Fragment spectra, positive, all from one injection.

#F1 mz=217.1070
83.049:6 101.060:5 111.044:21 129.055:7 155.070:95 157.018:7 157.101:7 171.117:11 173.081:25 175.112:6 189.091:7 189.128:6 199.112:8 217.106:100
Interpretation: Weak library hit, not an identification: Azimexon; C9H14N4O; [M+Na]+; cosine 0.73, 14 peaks. Candidate ion formulas, none certain: C10H17O5+ (58% of fragment height). The first would be C10H16O5 as [M+H]+. If C10H17O5+: fragment formulas: 173.081 C8H13O4+, 155.070 C8H11O3+, 129.055 C6H9O3+, 111.044 C6H7O2+, 101.060 C5H9O2+, 83.049 C5H7O+. RT = 12.5 min

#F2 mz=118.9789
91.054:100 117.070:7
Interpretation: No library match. Formula: undetermined. RT = 12.5 min

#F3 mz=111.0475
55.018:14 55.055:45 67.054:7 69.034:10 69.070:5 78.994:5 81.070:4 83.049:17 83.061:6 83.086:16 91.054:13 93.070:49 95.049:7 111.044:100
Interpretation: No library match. Formula: undetermined. RT = 12.5 min

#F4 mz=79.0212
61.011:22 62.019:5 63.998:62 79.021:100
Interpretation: C2H6OS, seen as [M+H]+; assigned to Dimethyl sulfoxide, C[S+](C)[O-]. Confidence 0.90. RT = 12.6 min.
Candidates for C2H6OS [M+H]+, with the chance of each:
90% Dimethyl sulfoxide, C[S+](C)[O-]
10% none of these
Assigned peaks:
m/z 61.011 C2H5S+ loss of H2O
m/z 79.021 C2H7OS+ precursor

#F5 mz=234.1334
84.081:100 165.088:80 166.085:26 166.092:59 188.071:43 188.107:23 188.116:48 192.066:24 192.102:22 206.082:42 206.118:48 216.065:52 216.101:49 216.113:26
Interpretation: Tentative composition C10H20NO5+. The call may need more than this one scan. RT = 12.6 min

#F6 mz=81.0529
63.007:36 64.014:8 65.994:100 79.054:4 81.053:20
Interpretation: Tentative composition C5H6N+. The selected precursor is its M+1 isotope peak. RT = 12.6 min

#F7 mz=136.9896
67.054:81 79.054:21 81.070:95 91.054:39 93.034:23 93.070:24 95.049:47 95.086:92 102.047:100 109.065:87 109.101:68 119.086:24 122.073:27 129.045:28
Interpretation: Likely iron adduct ion: FeC2H9O3+. A better scan would help confirm this. Confidence 0.95. RT = 12.7 min

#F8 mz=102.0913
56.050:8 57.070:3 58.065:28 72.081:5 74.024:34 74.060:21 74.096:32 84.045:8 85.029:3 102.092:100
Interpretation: Composition C5H12NO+; not identified further. Confidence 1.00. RT = 12.7 min.
Assigned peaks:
m/z 56.050 C3H6N+ loss of C2H6O
m/z 57.070 C4H9+ loss of CH3NO
m/z 58.065 C3H8N+ loss of C2H4O
m/z 72.081 C4H10N+ loss of CH2O
m/z 74.060 C3H8NO+ loss of C2H4
m/z 74.096 C4H12N+ loss of CO
m/z 102.092 C5H12NO+ precursor

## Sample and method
MS platform: Q Exactive HF
Material: river surface water
Method: LC-HRMS Q Exactive HF, positive mode
Setting: river, Luxembourg monitoring
Extract: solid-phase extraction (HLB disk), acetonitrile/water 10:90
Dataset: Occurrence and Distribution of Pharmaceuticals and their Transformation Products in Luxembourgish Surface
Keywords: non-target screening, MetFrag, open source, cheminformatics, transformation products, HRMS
